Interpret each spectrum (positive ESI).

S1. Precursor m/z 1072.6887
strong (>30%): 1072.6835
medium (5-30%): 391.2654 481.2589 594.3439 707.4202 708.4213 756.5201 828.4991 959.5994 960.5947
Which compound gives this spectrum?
C54H95N7NaO13+; most likely C54H95N7O13 as [M+Na]+. No structure assigned. Likely class: Peptidomimetics. Observed at 2.9 min.

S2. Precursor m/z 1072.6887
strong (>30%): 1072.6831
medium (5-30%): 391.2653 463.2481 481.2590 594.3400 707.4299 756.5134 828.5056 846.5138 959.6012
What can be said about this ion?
C54H95N7NaO13+; most likely C54H95N7O13 as [M+Na]+. No structure assigned. A better scan would help confirm this. Observed at 3.0 min.

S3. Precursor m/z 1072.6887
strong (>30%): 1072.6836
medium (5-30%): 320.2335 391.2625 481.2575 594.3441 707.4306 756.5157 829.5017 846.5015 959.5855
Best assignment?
C54H95N7NaO13+; most likely C54H95N7O13 as [M+Na]+. No structure assigned. A better scan would help confirm this. Observed at 3.0 min.

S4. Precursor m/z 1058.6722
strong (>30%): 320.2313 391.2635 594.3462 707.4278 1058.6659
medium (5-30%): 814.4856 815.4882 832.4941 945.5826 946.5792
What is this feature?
C53H93N7NaO13+; most likely C53H93N7O13 as [M+Na]+. No structure assigned. A better scan would help confirm this. Observed at 3.0 min.
Ranked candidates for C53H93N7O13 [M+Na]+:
  0.06 CC(C)CCCCCCCCCCC1OC(=O)C(CC(C)C)NC(=O)C(CC(C)C)NC(=O)C(CC(=O)O)NC(=O)C(C(C)C)NC(=O)C(CC(C)C)NC(=O)C(CC(C)C)NC(=O)C(CCC(=O)O)NC1=O
  0.05 CC(C)CCCCCCCCCC1CC(=O)OC(=O)CCC(N)C(=O)NC(CC(C)C)C(=O)NC(CC(C)C)C(=O)NC(C(C)C)C(=O)NC(CC(=O)O)C(=O)NC(CC(C)C)C(=O)NC(CC(C)C)C(=O)O1
  0.05 Surfactin C, CC(C)CCCCCCCCCC1CC(O)=NC(CCC(=O)O)C(O)=NC(CC(C)C)C(O)=NC(CC(C)C)C(O)=NC(C(C)C)C(O)=NC(CC(=O)O)C(O)=NC(CC(C)C)C(O)=NC(CC(C)C)C(=O)O1
  0.84 something else

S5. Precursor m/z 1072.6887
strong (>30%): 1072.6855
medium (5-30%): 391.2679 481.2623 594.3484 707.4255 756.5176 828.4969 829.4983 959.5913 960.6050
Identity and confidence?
C54H95N7NaO13+; most likely C54H95N7O13 as [M+Na]+. No structure assigned. A better scan would help confirm this. Observed at 3.0 min.

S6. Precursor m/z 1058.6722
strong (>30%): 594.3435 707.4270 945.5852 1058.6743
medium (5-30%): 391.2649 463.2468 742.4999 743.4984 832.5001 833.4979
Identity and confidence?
Tentatively CC(C)CCCCCCCCCCC1OC(=O)C(CC(C)C)NC(=O)C(CC(C)C)NC(=O)C(CC(=O)O)NC(=O)C(C(C)C)NC(=O)C(CC(C)C)NC(=O)C(CC(C)C)NC(=O)C(CCC(=O)O)NC1=O or a related isomer (C53H93N7O13, [M+Na]+). Likely class: Peptidomimetics. Observed at 3.0 min.

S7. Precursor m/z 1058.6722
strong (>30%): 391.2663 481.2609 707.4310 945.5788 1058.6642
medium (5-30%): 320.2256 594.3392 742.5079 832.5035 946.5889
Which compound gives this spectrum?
Tentatively CC(C)CCCCCCCCCCC1OC(=O)C(CC(C)C)NC(=O)C(CC(C)C)NC(=O)C(CC(=O)O)NC(=O)C(C(C)C)NC(=O)C(CC(C)C)NC(=O)C(CC(C)C)NC(=O)C(CCC(=O)O)NC1=O or a related isomer (C53H93N7O13, [M+Na]+). Likely class: Peptidomimetics. Observed at 3.0 min.
Peak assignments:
  320.2256 C13H30N5O4+
  1058.6642 C53H93N7NaO13+ precursor

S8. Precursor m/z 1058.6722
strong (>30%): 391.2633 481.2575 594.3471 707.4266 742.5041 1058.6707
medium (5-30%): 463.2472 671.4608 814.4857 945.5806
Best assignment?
C53H93N7NaO13+; most likely C53H93N7O13 as [M+Na]+. No structure assigned. Likely class: Peptidomimetics. Observed at 3.0 min.
Ranked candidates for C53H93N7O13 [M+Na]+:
  0.30 Surfactin C, CC(C)CCCCCCCCCC1CC(O)=NC(CCC(=O)O)C(O)=NC(CC(C)C)C(O)=NC(CC(C)C)C(O)=NC(C(C)C)C(O)=NC(CC(=O)O)C(O)=NC(CC(C)C)C(O)=NC(CC(C)C)C(=O)O1
  0.10 CC(C)CCCCCCCCCCC1OC(=O)C(CC(C)C)NC(=O)C(CC(C)C)NC(=O)C(CC(=O)O)NC(=O)C(C(C)C)NC(=O)C(CC(C)C)NC(=O)C(CC(C)C)NC(=O)C(CCC(=O)O)NC1=O
  0.10 CCCCCCCCCCCCC1CC(=O)NC(CCC(=O)O)C(=O)NC(CC(C)C)C(=O)NC(CC(C)C)C(=O)NC(C(C)C)C(=O)NC(CC(=O)O)C(=O)NC(CC(C)C)C(=O)NC(CC(C)C)C(=O)O1
  0.06 CCC(C)CCCCCCCCC1CC(O)=NC(CCC(=O)O)C(O)=NC(CC(C)C)C(O)=NC(CC(C)C)C(O)=NC(C(C)C)C(O)=NC(CC(=O)O)C(O)=NC(CC(C)C)C(O)=NC(CC(C)C)C(=O)O1
  0.06 CCC(C)CCCCCCCCC1CC(=O)NC(CCC(=O)O)C(=O)NC(CC(C)C)C(=O)NC(CC(C)C)C(=O)NC(C(C)C)C(=O)NC(CC(=O)O)C(=O)NC(CC(C)C)C(=O)NC(C(C)CC)C(=O)O1
  0.38 something else

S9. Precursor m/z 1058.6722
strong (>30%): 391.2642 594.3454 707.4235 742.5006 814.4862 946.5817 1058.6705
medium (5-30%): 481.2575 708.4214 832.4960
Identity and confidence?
Tentatively CC(C)CCCCCCCCCCC1OC(=O)C(CC(C)C)NC(=O)C(CC(C)C)NC(=O)C(CC(=O)O)NC(=O)C(C(C)C)NC(=O)C(CC(C)C)NC(=O)C(CC(C)C)NC(=O)C(CCC(=O)O)NC1=O or a related isomer (C53H93N7O13, [M+Na]+). Likely class: Peptidomimetics. Observed at 3.0 min.

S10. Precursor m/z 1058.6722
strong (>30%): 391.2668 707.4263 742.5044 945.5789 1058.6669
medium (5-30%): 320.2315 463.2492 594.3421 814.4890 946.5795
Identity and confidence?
Tentatively CC(C)CCCCCCCCCCC1OC(=O)C(CC(C)C)NC(=O)C(CC(C)C)NC(=O)C(CC(=O)O)NC(=O)C(C(C)C)NC(=O)C(CC(C)C)NC(=O)C(CC(C)C)NC(=O)C(CCC(=O)O)NC1=O or a related isomer (C53H93N7O13, [M+Na]+). Likely class: Peptidomimetics. Observed at 3.0 min.

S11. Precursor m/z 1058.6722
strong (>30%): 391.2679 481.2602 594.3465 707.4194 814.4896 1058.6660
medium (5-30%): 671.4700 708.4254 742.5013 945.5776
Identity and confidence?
C53H93N7NaO13+; most likely C53H93N7O13 as [M+Na]+. No structure assigned. A better scan would help confirm this. Observed at 3.0 min.
Ranked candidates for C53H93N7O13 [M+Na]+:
  0.06 CC(C)CCCCCCCCCCC1OC(=O)C(CC(C)C)NC(=O)C(CC(C)C)NC(=O)C(CC(=O)O)NC(=O)C(C(C)C)NC(=O)C(CC(C)C)NC(=O)C(CC(C)C)NC(=O)C(CCC(=O)O)NC1=O
  0.05 CC(C)CCCCCCCCCC1CC(=O)OC(=O)CCC(N)C(=O)NC(CC(C)C)C(=O)NC(CC(C)C)C(=O)NC(C(C)C)C(=O)NC(CC(=O)O)C(=O)NC(CC(C)C)C(=O)NC(CC(C)C)C(=O)O1
  0.05 Surfactin C, CC(C)CCCCCCCCCC1CC(O)=NC(CCC(=O)O)C(O)=NC(CC(C)C)C(O)=NC(CC(C)C)C(O)=NC(C(C)C)C(O)=NC(CC(=O)O)C(O)=NC(CC(C)C)C(O)=NC(CC(C)C)C(=O)O1
  0.84 something else

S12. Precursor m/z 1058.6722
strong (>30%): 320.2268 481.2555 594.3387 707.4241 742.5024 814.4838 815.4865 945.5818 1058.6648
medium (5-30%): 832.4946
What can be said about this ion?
Tentatively CC(C)CCCCCCCCCCC1OC(=O)C(CC(C)C)NC(=O)C(CC(C)C)NC(=O)C(CC(=O)O)NC(=O)C(C(C)C)NC(=O)C(CC(C)C)NC(=O)C(CC(C)C)NC(=O)C(CCC(=O)O)NC1=O or a related isomer (C53H93N7O13, [M+Na]+). Likely class: Peptidomimetics. Observed at 3.0 min.
Ranked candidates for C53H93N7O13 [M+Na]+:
  0.16 Surfactin C, CC(C)CCCCCCCCCC1CC(O)=NC(CCC(=O)O)C(O)=NC(CC(C)C)C(O)=NC(CC(C)C)C(O)=NC(C(C)C)C(O)=NC(CC(=O)O)C(O)=NC(CC(C)C)C(O)=NC(CC(C)C)C(=O)O1
  0.13 CC(C)CCCCCCCCCCC1OC(=O)C(CC(C)C)NC(=O)C(CC(C)C)NC(=O)C(CC(=O)O)NC(=O)C(C(C)C)NC(=O)C(CC(C)C)NC(=O)C(CC(C)C)NC(=O)C(CCC(=O)O)NC1=O
  0.05 CCCCCCCCCCCCC1CC(=O)NC(CCC(=O)O)C(=O)NC(CC(C)C)C(=O)NC(CC(C)C)C(=O)NC(C(C)C)C(=O)NC(CC(=O)O)C(=O)NC(CC(C)C)C(=O)NC(CC(C)C)C(=O)O1
  0.05 CCC(C)CCCCCCCCC1CC(O)=NC(CCC(=O)O)C(O)=NC(CC(C)C)C(O)=NC(CC(C)C)C(O)=NC(C(C)C)C(O)=NC(CC(=O)O)C(O)=NC(CC(C)C)C(O)=NC(CC(C)C)C(=O)O1
  0.04 [Ile7]-surfactin, CCC(C)C1NC(=O)C(CC(C)C)NC(=O)C(CC(=O)O)NC(=O)C(C(C)C)NC(=O)C(CC(C)C)NC(=O)C(CC(C)C)NC(=O)C(CCC(=O)O)NC(=O)CC(CCCCCCCCCC(C)C)OC1=O
  0.57 something else

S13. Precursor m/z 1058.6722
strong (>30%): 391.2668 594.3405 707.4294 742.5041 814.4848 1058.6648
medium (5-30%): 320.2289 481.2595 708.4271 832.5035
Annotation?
Tentatively CC(C)CCCCCCCCCCC1OC(=O)C(CC(C)C)NC(=O)C(CC(C)C)NC(=O)C(CC(=O)O)NC(=O)C(C(C)C)NC(=O)C(CC(C)C)NC(=O)C(CC(C)C)NC(=O)C(CCC(=O)O)NC1=O or a related isomer (C53H93N7O13, [M+Na]+). A better scan would help confirm this. Observed at 3.1 min.
Ranked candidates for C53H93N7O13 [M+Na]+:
  0.14 Surfactin C, CC(C)CCCCCCCCCC1CC(O)=NC(CCC(=O)O)C(O)=NC(CC(C)C)C(O)=NC(CC(C)C)C(O)=NC(C(C)C)C(O)=NC(CC(=O)O)C(O)=NC(CC(C)C)C(O)=NC(CC(C)C)C(=O)O1
  0.11 CC(C)CCCCCCCCCCC1OC(=O)C(CC(C)C)NC(=O)C(CC(C)C)NC(=O)C(CC(=O)O)NC(=O)C(C(C)C)NC(=O)C(CC(C)C)NC(=O)C(CC(C)C)NC(=O)C(CCC(=O)O)NC1=O
  0.05 CCCCCCCCCCCCC1CC(=O)NC(CCC(=O)O)C(=O)NC(CC(C)C)C(=O)NC(CC(C)C)C(=O)NC(C(C)C)C(=O)NC(CC(=O)O)C(=O)NC(CC(C)C)C(=O)NC(CC(C)C)C(=O)O1
  0.04 CCC(C)CCCCCCCCC1CC(O)=NC(CCC(=O)O)C(O)=NC(CC(C)C)C(O)=NC(CC(C)C)C(O)=NC(C(C)C)C(O)=NC(CC(=O)O)C(O)=NC(CC(C)C)C(O)=NC(CC(C)C)C(=O)O1
  0.04 [Ile7]-surfactin, CCC(C)C1NC(=O)C(CC(C)C)NC(=O)C(CC(=O)O)NC(=O)C(C(C)C)NC(=O)C(CC(C)C)NC(=O)C(CC(C)C)NC(=O)C(CCC(=O)O)NC(=O)CC(CCCCCCCCCC(C)C)OC1=O
  0.62 something else

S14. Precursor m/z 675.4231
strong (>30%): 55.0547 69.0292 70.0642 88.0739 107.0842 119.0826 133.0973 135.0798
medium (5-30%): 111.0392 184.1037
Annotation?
Low-mass fragments fit 88.0739 C4H10NO+, 70.0642 C4H8N+, 55.0547 C4H7+. No formula scored well. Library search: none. Observed at 3.1 min.

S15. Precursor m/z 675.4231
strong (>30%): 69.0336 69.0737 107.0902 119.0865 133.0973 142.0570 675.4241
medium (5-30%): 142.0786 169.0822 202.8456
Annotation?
No formula scored well. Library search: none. Observed at 3.2 min.

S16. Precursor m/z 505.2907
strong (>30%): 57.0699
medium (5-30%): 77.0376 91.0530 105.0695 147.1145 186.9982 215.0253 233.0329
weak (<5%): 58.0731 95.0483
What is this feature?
Ion formula probably C29H46O3PS+. Observed at 3.2 min.
Ranked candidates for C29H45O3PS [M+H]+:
  0.15 CSP(=O)(Oc1ccc(C(C)(C)C)cc1C(C)(C)C)Oc1ccc(C(C)(C)C)cc1C(C)(C)C (in silico)
  0.85 something else
Peak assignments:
  57.0699 C4H9+
  77.0376 C6H5+
  91.0530 C7H7+
  105.0695 C8H9+

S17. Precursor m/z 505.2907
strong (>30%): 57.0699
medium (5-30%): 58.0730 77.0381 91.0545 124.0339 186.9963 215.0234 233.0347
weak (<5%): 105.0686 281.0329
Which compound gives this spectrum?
Ion formula probably C29H46O3PS+. Observed at 3.2 min.
Ranked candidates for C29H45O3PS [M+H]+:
  0.15 CSP(=O)(Oc1ccc(C(C)(C)C)cc1C(C)(C)C)Oc1ccc(C(C)(C)C)cc1C(C)(C)C (in silico)
  0.85 something else
Peak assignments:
  57.0699 C4H9+
  77.0381 C6H5+
  91.0545 C7H7+
  105.0686 C8H9+
  233.0347 C12H10O3P+

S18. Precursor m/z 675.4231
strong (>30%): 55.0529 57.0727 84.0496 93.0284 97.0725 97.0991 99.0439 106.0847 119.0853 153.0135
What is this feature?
Low-mass fragments fit 119.0853 C9H11+, 106.0847 C4H12NO2+, 55.0529 C4H7+. No formula scored well. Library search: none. Observed at 3.2 min.

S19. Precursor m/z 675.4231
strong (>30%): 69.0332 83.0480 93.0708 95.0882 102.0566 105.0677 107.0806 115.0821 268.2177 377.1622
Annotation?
Low-mass fragments fit 93.0708 C7H9+. No formula scored well. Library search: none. Observed at 3.2 min.

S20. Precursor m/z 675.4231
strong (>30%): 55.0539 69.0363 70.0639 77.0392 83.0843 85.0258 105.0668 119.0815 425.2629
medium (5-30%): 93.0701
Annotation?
Low-mass fragments fit 93.0701 C7H9+, 83.0843 C6H11+, 77.0392 C6H5+, 70.0639 C4H8N+, 55.0539 C4H7+. No formula scored well. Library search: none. Observed at 3.2 min.

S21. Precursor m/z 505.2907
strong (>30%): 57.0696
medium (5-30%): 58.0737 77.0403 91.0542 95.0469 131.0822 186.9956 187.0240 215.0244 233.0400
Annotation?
Ion formula probably C29H46O3PS+. Observed at 3.2 min.
Ranked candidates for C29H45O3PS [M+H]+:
  0.15 CSP(=O)(Oc1ccc(C(C)(C)C)cc1C(C)(C)C)Oc1ccc(C(C)(C)C)cc1C(C)(C)C (in silico)
  0.85 something else
Peak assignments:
  57.0696 C4H9+
  77.0403 C3H9S+
  91.0542 C7H7+

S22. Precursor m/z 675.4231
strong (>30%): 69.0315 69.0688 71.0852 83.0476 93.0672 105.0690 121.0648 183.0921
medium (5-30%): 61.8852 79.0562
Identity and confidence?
Low-mass fragments fit 71.0852 C5H11+, 69.0688 C5H9+. No formula scored well. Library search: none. Observed at 3.2 min.

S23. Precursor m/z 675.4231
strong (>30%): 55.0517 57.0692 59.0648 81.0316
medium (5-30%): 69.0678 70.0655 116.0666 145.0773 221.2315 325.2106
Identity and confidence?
Low-mass fragments fit 70.0655 C4H8N+, 57.0692 C4H9+. No formula scored well. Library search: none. Observed at 3.2 min.

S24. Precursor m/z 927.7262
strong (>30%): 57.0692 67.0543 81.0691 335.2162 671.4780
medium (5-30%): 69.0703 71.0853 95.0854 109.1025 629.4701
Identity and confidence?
Ion formula probably C55H100NaO9+. Observed at 3.3 min.
Peak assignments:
  57.0692 C4H9+
  67.0543 C5H7+
  69.0703 C5H9+
  71.0853 C5H11+
  81.0691 C6H9+
  95.0854 C7H11+
  335.2162 C18H32NaO4+
  671.4780 C39H68NaO7+

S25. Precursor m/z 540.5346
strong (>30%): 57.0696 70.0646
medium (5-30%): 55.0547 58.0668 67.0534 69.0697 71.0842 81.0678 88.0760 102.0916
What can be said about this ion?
Ranked ion formulas (unconfirmed): C34H70NO3+ (score 0.75, explains 76%). The first would be C34H69NO3 as [M+H]+. Assuming C34H70NO3+: peaks explained: 102.0916 C5H12NO+, 88.0760 C4H10NO+, 71.0842 C5H11+, 70.0646 C4H8N+, 69.0697 C5H9+, 67.0534 C5H7+, 57.0696 C4H9+, 55.0547 C4H7+. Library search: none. Observed at 3.3 min.

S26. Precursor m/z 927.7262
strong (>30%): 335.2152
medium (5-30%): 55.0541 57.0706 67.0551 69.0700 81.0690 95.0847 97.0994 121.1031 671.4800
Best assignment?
Ion formula probably C55H100NaO9+. Observed at 3.3 min.
Peak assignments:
  55.0541 C4H7+
  57.0706 C4H9+
  67.0551 C5H7+
  69.0700 C5H9+
  81.0690 C6H9+
  95.0847 C7H11+
  97.0994 C7H13+
  335.2152 C18H32NaO4+
  671.4800 C39H68NaO7+

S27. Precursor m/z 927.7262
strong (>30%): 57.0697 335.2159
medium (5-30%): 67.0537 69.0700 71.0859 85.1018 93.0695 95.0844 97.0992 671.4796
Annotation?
Ion formula probably C55H100NaO9+. Observed at 3.3 min.
Peak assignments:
  57.0697 C4H9+
  67.0537 C5H7+
  69.0700 C5H9+
  71.0859 C5H11+
  85.1018 C6H13+
  93.0695 C7H9+
  97.0992 C7H13+
  335.2159 C18H32NaO4+
  671.4796 C39H68NaO7+

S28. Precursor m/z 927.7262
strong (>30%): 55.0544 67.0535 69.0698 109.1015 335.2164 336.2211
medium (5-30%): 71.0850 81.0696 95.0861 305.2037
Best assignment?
Ion formula probably C55H100NaO9+. Observed at 3.3 min.
Peak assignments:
  55.0544 C4H7+
  67.0535 C5H7+
  69.0698 C5H9+
  71.0850 C5H11+
  81.0696 C6H9+
  95.0861 C7H11+
  109.1015 C8H13+
  335.2164 C18H32NaO4+

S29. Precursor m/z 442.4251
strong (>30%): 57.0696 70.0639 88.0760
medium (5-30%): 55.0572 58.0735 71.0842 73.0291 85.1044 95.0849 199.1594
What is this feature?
Ranked ion formulas (unconfirmed): C27H56NO3+ (score 0.72, explains 63%). The first would be C27H55NO3 as [M+H]+. Assuming C27H56NO3+: fragments: 95.0849 C7H11+, 88.0760 C4H10NO+, 73.0291 C3H5O2+, 71.0842 C5H11+, 70.0639 C4H8N+, 57.0696 C4H9+. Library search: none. Observed at 3.3 min.

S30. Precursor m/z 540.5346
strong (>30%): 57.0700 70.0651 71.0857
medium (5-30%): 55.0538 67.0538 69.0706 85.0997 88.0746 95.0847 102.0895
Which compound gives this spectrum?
Ranked ion formulas (unconfirmed): C34H70NO3+ (score 0.74, explains 84%). The first would be C34H69NO3 as [M+H]+. Assuming C34H70NO3+: fragment formulas: 102.0895 C5H12NO+, 95.0847 C7H11+, 88.0746 C4H10NO+, 85.0997 C6H13+, 71.0857 C5H11+, 70.0651 C4H8N+, 69.0706 C5H9+, 67.0538 C5H7+, 57.0700 C4H9+, 55.0538 C4H7+. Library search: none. Observed at 3.3 min.

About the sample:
Organism: Antarctic bacteria
Instrument: Agilent QTOF
Preparation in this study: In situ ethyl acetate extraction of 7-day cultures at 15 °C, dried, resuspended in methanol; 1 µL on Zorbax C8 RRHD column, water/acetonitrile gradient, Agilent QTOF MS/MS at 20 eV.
This injection: treatment: lipopolysaccharide (LPS); medium: M2
Dataset: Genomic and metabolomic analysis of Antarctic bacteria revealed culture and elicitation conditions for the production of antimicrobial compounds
